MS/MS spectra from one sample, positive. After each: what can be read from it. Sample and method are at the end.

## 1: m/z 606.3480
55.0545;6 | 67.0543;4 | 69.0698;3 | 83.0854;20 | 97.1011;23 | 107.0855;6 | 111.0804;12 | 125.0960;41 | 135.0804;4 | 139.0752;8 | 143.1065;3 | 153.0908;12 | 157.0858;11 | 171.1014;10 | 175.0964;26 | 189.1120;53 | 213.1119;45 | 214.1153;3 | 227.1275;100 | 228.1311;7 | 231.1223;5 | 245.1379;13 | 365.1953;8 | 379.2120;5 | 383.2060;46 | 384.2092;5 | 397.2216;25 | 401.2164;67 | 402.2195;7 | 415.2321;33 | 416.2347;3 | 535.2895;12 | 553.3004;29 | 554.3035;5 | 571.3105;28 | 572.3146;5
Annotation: Tentative composition C29H52NO12+. RT 5.6 min.
Peak assignments: 571.3105: C29H47O11+; 553.3004: C29H45O10+; 535.2895: C29H43O9+; 415.2321: C21H35O8+; 401.2164: C20H33O8+; 397.2216: C21H33O7+; 383.2060: C20H31O7+; 245.1379: C12H21O5+; 231.1223: C11H19O5+; 227.1275: C12H19O4+; 213.1119: C11H17O4+; 189.1120: C9H17O4+; 175.0964: C8H15O4+; 171.1014: C9H15O3+; 157.0858: C8H13O3+; 153.0908: C9H13O2+; 139.0752: C8H11O2+; 125.0960: C8H13O+; 111.0804: C7H11O+; 107.0855: C8H11+; 97.1011: C7H13+; 83.0854: C6H11+; 55.0545: C4H7+

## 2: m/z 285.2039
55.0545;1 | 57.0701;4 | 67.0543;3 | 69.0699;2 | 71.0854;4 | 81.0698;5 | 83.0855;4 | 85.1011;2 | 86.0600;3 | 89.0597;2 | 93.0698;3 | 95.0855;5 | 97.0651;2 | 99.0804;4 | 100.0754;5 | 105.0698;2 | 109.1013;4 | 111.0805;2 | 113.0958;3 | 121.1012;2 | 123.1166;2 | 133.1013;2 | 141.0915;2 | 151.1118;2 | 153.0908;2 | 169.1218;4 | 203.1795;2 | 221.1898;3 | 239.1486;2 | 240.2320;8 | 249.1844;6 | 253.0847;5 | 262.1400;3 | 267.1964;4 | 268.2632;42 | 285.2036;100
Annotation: Ion formula C14H30NaO4+; adduct and structure open. Another ion of the same compound would help confirm this. RT 5.6 min.

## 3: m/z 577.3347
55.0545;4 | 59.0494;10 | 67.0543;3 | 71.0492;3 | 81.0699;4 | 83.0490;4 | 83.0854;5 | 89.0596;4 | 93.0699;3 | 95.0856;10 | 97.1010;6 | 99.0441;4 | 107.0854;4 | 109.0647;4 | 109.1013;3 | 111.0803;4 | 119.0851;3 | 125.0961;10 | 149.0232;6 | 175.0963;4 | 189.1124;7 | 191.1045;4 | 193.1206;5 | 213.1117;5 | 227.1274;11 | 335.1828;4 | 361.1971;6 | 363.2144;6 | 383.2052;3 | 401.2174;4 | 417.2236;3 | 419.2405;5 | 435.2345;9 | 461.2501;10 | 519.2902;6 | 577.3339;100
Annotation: Tentative composition C30H50NaO9+. (p = 0.56). RT 5.6 min.
Peak assignments: 577.3339: precursor; 461.2501: C24H38NaO7+; 435.2345: C22H36NaO7+; 419.2405: C22H36NaO6+; 417.2236: C22H34NaO6+; 401.2174: C20H33O8+; 363.2144: C19H32NaO5+; 361.1971: C19H30NaO5+; 335.1828: C17H28NaO5+; 227.1274: C12H19O4+; 213.1117: C11H17O4+; 193.1206: C10H18NaO2+; 191.1045: C10H16NaO2+; 189.1124: C9H17O4+; 175.0963: C8H15O4+; 149.0232: C8H5O3+; 125.0961: C8H13O+; 119.0851: C9H11+; 111.0803: C7H11O+; 109.1013: C8H13+; 109.0647: C7H9O+; 107.0854: C8H11+; 99.0441: C5H7O2+; 97.1010: C7H13+; 95.0856: C7H11+; 93.0699: C7H9+; 89.0596: C4H9O2+; 83.0854: C6H11+; 83.0490: C5H7O+; 81.0699: C6H9+; 71.0492: C4H7O+; 67.0543: C5H7+; 59.0494: C3H7O+; 55.0545: C4H7+

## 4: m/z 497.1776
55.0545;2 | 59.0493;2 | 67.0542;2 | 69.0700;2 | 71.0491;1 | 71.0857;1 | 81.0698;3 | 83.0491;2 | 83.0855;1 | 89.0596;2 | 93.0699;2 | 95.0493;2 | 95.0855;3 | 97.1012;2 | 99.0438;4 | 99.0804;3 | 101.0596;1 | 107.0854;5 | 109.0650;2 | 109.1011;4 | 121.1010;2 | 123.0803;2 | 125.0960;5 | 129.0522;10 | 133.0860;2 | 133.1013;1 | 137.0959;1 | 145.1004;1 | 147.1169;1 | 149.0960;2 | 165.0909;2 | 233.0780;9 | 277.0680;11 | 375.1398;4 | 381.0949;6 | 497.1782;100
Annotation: Tentative composition C25H30NaO9+. A better scan would help confirm this. (p = 0.81). RT 5.7 min.
Peak assignments: 497.1782: precursor; 381.0949: C19H18NaO7+; 375.1398: C18H24NaO7+; 277.0680: C12H14NaO6+; 233.0780: C11H14NaO4+; 165.0909: C10H13O2+; 149.0960: C10H13O+; 147.1169: C11H15+; 145.1004: C11H13+; 137.0959: C9H13O+; 133.1013: C10H13+; 133.0860: C6H13O3+; 129.0522: C4H10NaO3+; 125.0960: C8H13O+; 123.0803: C8H11O+; 121.1010: C9H13+; 109.1011: C8H13+; 109.0650: C7H9O+; 107.0854: C8H11+; 101.0596: C5H9O2+; 99.0804: C6H11O+; 99.0438: C5H7O2+; 97.1012: C7H13+; 95.0855: C7H11+; 95.0493: C6H7O+; 93.0699: C7H9+; 89.0596: C4H9O2+; 83.0855: C6H11+; 83.0491: C5H7O+; 81.0698: C6H9+; 71.0857: C5H11+; 71.0491: C4H7O+; 69.0700: C5H9+; 67.0542: C5H7+; 59.0493: C3H7O+; 55.0545: C4H7+

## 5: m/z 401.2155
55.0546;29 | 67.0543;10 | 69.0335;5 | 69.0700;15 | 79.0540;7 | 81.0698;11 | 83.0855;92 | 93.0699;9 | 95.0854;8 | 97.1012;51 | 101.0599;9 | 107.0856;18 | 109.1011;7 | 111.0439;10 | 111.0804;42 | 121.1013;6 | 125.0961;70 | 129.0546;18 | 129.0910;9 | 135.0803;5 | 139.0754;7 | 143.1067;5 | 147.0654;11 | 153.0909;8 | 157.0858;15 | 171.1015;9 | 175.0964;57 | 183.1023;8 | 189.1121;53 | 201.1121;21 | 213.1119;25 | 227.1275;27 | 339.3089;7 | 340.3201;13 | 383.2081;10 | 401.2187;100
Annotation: Tentative composition C20H33O8+. (p = 0.70). RT 5.6 min.
Peak assignments: 401.2187: precursor; 227.1275: C12H19O4+; 213.1119: C11H17O4+; 201.1121: C10H17O4+; 189.1121: C9H17O4+; 183.1023: C10H15O3+; 175.0964: C8H15O4+; 171.1015: C9H15O3+; 157.0858: C8H13O3+; 153.0909: C9H13O2+; 147.0654: C6H11O4+; 143.1067: C8H15O2+; 139.0754: C8H11O2+; 135.0803: C9H11O+; 129.0910: C7H13O2+; 129.0546: C6H9O3+; 125.0961: C8H13O+; 121.1013: C9H13+; 111.0804: C7H11O+; 111.0439: C6H7O2+; 109.1011: C8H13+; 107.0856: C8H11+; 101.0599: C5H9O2+; 97.1012: C7H13+; 95.0854: C7H11+; 93.0699: C7H9+; 83.0855: C6H11+; 81.0698: C6H9+; 79.0540: C6H7+; 69.0700: C5H9+; 69.0335: C4H5O+; 67.0543: C5H7+; 55.0546: C4H7+

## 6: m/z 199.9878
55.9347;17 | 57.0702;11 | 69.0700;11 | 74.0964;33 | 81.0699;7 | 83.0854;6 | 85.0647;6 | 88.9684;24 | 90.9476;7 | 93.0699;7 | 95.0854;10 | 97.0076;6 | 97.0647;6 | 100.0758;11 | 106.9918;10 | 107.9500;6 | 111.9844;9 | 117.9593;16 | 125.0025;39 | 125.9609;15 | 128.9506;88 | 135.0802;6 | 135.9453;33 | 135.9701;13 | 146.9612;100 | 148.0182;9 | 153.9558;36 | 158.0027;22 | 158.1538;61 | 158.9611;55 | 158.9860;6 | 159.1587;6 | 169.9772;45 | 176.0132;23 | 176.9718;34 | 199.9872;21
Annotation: Likely iron adduct ion: FeC5H8N2O3+. (p = 0.93). RT 5.6 min.

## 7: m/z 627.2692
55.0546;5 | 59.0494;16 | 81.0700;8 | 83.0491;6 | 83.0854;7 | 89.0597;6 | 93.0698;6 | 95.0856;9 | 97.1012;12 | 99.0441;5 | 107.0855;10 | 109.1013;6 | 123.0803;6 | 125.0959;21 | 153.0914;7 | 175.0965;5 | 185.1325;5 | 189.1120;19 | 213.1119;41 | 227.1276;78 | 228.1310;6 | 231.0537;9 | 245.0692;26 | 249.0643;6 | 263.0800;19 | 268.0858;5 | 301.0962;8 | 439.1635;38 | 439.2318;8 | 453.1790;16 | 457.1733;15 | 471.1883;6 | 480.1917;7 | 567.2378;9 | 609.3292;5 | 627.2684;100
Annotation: Small ions: 153.0914 C9H13O2+, 125.0959 C8H13O+, 123.0803 C8H11O+, 109.1013 C8H13+, 107.0855 C8H11+, 99.0441 C5H7O2+, 97.1012 C7H13+, 95.0856 C7H11+, 93.0698 C7H9+, 89.0597 C4H9O2+, 83.0854 C6H11+, 83.0491 C5H7O+, 81.0700 C6H9+, 59.0494 C3H7O+, 55.0546 C4H7+. RT 5.6 min.

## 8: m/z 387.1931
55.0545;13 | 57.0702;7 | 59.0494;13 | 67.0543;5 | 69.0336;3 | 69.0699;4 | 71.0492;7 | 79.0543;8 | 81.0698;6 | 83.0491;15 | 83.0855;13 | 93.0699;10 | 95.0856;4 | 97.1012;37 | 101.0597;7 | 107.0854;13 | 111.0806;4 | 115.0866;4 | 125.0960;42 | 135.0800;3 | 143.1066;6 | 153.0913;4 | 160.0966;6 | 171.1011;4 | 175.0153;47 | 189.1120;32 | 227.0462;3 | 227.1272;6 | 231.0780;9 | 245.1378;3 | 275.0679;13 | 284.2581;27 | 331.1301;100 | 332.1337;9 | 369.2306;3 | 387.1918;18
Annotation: Tentative composition C21H27N2O5+. A better scan would help confirm this. (p = 0.70). RT 5.7 min.
Peak assignments: 387.1918: precursor; 227.1272: C12H19O4+; 189.1120: C9H17O4+; 171.1011: C9H15O3+; 160.0966: C7H14NO3+; 153.0913: C9H13O2+; 143.1066: C8H15O2+; 125.0960: C8H13O+; 107.0854: C8H11+; 101.0597: C5H9O2+; 97.1012: C7H13+; 93.0699: C7H9+; 83.0855: C6H11+; 83.0491: C5H7O+; 81.0698: C6H9+; 79.0543: C6H7+; 71.0492: C4H7O+; 67.0543: C5H7+; 59.0494: C3H7O+; 57.0702: C4H9+; 55.0545: C4H7+

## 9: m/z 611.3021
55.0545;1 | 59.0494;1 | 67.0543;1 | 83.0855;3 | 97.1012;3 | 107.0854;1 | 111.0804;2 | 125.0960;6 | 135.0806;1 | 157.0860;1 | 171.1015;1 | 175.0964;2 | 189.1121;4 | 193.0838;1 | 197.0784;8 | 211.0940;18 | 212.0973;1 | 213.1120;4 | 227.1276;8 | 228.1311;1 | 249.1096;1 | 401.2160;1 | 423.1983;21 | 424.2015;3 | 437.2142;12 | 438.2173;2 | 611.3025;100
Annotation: Tentative composition C29H48NaO12+. RT 5.6 min.
Peak assignments: 611.3025: precursor; 437.2142: C21H34NaO8+; 423.1983: C20H32NaO8+; 401.2160: C20H33O8+; 249.1096: C12H18NaO4+; 227.1276: C12H19O4+; 213.1120: C11H17O4+; 211.0940: C9H16NaO4+; 197.0784: C8H14NaO4+; 189.1121: C9H17O4+; 175.0964: C8H15O4+; 157.0860: C8H13O3+; 125.0960: C8H13O+; 111.0804: C7H11O+; 107.0854: C8H11+; 97.1012: C7H13+; 83.0855: C6H11+; 55.0545: C4H7+

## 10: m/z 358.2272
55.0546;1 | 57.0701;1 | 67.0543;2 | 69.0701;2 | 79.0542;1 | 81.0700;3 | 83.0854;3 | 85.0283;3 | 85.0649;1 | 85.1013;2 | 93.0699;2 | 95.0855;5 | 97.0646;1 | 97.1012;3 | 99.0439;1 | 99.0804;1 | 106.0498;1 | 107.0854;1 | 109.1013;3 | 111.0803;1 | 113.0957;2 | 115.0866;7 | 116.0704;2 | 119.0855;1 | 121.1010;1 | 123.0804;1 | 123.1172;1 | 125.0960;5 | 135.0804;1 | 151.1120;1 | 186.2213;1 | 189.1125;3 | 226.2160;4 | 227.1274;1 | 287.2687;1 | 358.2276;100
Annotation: Small ions: 151.1120 C10H15O+, 135.0804 C9H11O+, 125.0960 C8H13O+, 123.1172 C9H15+, 123.0804 C8H11O+, 121.1010 C9H13+, 119.0855 C9H11+, 116.0704 C5H10NO2+, 115.0866 C5H11N2O+, 113.0957 C7H13O+, 111.0803 C7H11O+, 109.1013 C8H13+, 107.0854 C8H11+, 106.0498 C3H8NO3+, 99.0804 C6H11O+, 99.0439 C5H7O2+, 97.1012 C7H13+, 97.0646 C6H9O+, 95.0855 C7H11+, 93.0699 C7H9+, 85.1013 C6H13+, 85.0649 C5H9O+, 85.0283 C4H5O2+, 83.0854 C6H11+, 81.0700 C6H9+, 79.0542 C6H7+, 69.0701 C5H9+, 67.0543 C5H7+, 57.0701 C4H9+, 55.0546 C4H7+. RT 5.7 min.

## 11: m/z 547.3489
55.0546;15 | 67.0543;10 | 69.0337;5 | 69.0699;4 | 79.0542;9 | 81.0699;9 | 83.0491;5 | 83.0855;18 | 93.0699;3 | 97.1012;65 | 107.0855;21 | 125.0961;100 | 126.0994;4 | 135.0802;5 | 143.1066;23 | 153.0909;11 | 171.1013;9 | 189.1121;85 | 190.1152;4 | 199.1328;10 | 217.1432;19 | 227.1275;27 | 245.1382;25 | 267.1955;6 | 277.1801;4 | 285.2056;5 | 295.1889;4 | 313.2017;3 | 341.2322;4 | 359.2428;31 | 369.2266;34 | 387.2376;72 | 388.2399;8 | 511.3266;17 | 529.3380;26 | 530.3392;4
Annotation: C28H51O10+; most likely C28H50O10 as [M+H]+. No structure assigned. (p = 0.84). RT 5.6 min.
Peak assignments: 529.3380: C28H49O9+; 511.3266: C28H47O8+; 387.2376: C20H35O7+; 369.2266: C20H33O6+; 359.2428: C19H35O6+; 285.2056: C16H29O4+; 277.1801: C17H25O3+; 267.1955: C16H27O3+; 245.1382: C12H21O5+; 227.1275: C12H19O4+; 217.1432: C11H21O4+; 199.1328: C11H19O3+; 189.1121: C9H17O4+; 171.1013: C9H15O3+; 153.0909: C9H13O2+; 143.1066: C8H15O2+; 135.0802: C9H11O+; 125.0961: C8H13O+; 107.0855: C8H11+; 97.1012: C7H13+; 83.0855: C6H11+; 83.0491: C5H7O+; 81.0699: C6H9+; 79.0542: C6H7+; 69.0699: C5H9+; 69.0337: C4H5O+; 67.0543: C5H7+; 55.0546: C4H7+

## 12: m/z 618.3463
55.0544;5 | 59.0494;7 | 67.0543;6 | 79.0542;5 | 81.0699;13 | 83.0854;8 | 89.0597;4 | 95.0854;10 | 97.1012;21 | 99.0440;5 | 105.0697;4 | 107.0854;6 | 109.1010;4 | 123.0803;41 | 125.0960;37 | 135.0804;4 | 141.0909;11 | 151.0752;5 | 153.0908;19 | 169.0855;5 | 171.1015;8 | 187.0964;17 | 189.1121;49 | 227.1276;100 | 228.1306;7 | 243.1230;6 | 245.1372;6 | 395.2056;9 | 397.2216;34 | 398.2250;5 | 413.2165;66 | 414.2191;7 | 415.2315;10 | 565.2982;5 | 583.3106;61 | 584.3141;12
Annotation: Tentative formulas, best first: C30H52NO12+ (score 0.20, explains 91%). Losses from the precursor: H2O + NH3 to 583.3106. Small ions: 171.1015 C9H15O3+, 141.0909 C8H13O2+, 125.0960 C8H13O+, 123.0803 C8H11O+, 107.0854 C8H11+, 97.1012 C7H13+, 95.0854 C7H11+, 83.0854 C6H11+, 81.0699 C6H9+, 79.0542 C6H7+, 67.0543 C5H7+, 59.0494 C3H7O+. RT 5.6 min.

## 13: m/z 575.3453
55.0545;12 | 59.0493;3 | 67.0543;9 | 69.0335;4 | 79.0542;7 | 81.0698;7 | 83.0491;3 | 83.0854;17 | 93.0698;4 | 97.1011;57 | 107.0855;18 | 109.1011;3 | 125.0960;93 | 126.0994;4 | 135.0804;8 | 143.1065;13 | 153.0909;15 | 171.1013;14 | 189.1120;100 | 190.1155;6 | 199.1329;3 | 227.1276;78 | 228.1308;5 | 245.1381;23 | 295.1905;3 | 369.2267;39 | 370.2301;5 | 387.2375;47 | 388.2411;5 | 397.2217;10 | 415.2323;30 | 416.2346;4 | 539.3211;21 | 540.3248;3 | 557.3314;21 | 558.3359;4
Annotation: Tentative composition C29H51O11+. RT 5.7 min.
Peak assignments: 557.3314: C29H49O10+; 539.3211: C29H47O9+; 415.2323: C21H35O8+; 397.2217: C21H33O7+; 387.2375: C20H35O7+; 369.2267: C20H33O6+; 245.1381: C12H21O5+; 227.1276: C12H19O4+; 189.1120: C9H17O4+; 171.1013: C9H15O3+; 153.0909: C9H13O2+; 143.1065: C8H15O2+; 135.0804: C9H11O+; 125.0960: C8H13O+; 107.0855: C8H11+; 97.1011: C7H13+; 93.0698: C7H9+; 83.0854: C6H11+; 81.0698: C6H9+; 79.0542: C6H7+; 69.0335: C4H5O+; 67.0543: C5H7+; 55.0545: C4H7+

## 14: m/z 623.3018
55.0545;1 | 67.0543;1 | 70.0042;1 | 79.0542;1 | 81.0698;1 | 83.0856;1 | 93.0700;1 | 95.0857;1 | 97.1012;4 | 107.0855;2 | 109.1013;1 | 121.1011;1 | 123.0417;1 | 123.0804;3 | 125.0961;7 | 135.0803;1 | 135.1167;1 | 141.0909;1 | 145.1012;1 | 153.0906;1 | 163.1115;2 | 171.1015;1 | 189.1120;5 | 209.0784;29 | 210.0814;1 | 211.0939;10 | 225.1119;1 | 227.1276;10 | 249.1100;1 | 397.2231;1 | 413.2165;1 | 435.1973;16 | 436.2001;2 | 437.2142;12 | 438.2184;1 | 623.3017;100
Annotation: Tentative composition C30H48NaO12+. (p = 0.58). RT 5.6 min.
Peak assignments: 623.3017: precursor; 437.2142: C21H34NaO8+; 435.1973: C21H32NaO8+; 227.1276: C12H19O4+; 211.0939: C9H16NaO4+; 209.0784: C9H14NaO4+; 189.1120: C9H17O4+; 163.1115: C11H15O+; 125.0961: C8H13O+; 123.0804: C8H11O+; 123.0417: C5H8NaO2+; 107.0855: C8H11+; 97.1012: C7H13+; 95.0857: C7H11+; 83.0856: C6H11+; 81.0698: C6H9+

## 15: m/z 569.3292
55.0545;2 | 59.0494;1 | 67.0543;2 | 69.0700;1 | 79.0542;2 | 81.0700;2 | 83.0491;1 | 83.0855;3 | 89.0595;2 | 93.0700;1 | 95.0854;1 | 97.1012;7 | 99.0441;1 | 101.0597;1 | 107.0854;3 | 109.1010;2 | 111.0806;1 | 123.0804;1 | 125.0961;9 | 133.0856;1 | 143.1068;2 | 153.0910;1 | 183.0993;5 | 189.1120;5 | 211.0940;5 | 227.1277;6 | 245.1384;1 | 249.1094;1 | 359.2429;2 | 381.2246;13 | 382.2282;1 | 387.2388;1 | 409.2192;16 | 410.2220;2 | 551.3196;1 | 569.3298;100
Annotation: Tentative composition C28H50NaO10+. RT 5.6 min.
Peak assignments: 569.3298: precursor; 551.3196: C28H48NaO9+; 409.2192: C20H34NaO7+; 387.2388: C20H35O7+; 381.2246: C19H34NaO6+; 359.2429: C19H35O6+; 249.1094: C12H18NaO4+; 245.1384: C12H21O5+; 227.1277: C12H19O4+; 211.0940: C9H16NaO4+; 189.1120: C9H17O4+; 183.0993: C8H16NaO3+; 153.0910: C9H13O2+; 143.1068: C8H15O2+; 133.0856: C6H13O3+; 125.0961: C8H13O+; 123.0804: C8H11O+; 111.0806: C7H11O+; 109.1010: C8H13+; 107.0854: C8H11+; 101.0597: C5H9O2+; 99.0441: C5H7O2+; 97.1012: C7H13+; 95.0854: C7H11+; 93.0700: C7H9+; 89.0595: C4H9O2+; 83.0855: C6H11+; 83.0491: C5H7O+; 81.0700: C6H9+; 79.0542: C6H7+; 69.0700: C5H9+; 67.0543: C5H7+; 59.0494: C3H7O+; 55.0545: C4H7+

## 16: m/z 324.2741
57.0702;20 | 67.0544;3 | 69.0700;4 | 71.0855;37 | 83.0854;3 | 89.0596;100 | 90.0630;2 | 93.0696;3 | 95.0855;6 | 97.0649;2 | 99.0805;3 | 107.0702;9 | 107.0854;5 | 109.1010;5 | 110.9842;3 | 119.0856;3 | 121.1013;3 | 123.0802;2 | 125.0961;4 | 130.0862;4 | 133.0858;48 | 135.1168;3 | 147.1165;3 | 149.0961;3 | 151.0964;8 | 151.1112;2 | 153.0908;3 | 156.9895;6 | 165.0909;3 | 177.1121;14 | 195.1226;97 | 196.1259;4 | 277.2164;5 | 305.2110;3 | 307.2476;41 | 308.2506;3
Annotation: [M+NH4]+ of C16H34O5; best candidate, uncertain: CCCCCCCCOCCOCCOCCOCCO. Likely class: Organooxygen compounds. (p = 0.65). RT 5.6 min.
Ranked candidates for C16H34O5 [M+NH4]+: 0.65 CCCCCCCCOCCOCCOCCOCCO; 0.35 none of these
Peak assignments: 307.2476: C16H35O5+; 195.1226: C8H19O5+; 177.1121: C8H17O4+; 151.0964: C6H15O4+; 133.0858: C6H13O3+; 125.0961: C8H13O+; 109.1010: C8H13+; 107.0854: C8H11+; 107.0702: C4H11O3+; 95.0855: C7H11+; 89.0596: C4H9O2+; 71.0855: C5H11+; 69.0700: C5H9+; 57.0702: C4H9+

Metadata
Source given for the study: built environment
MS platform: Q Exactive
Study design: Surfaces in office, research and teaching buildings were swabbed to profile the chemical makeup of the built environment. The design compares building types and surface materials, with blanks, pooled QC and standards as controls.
Surface location: stair_handrail
Setting: research building
Method: C18 positive ESI Q Exactive Plus
Extract: 50% ethanol
Material: wood surface swab
Dataset: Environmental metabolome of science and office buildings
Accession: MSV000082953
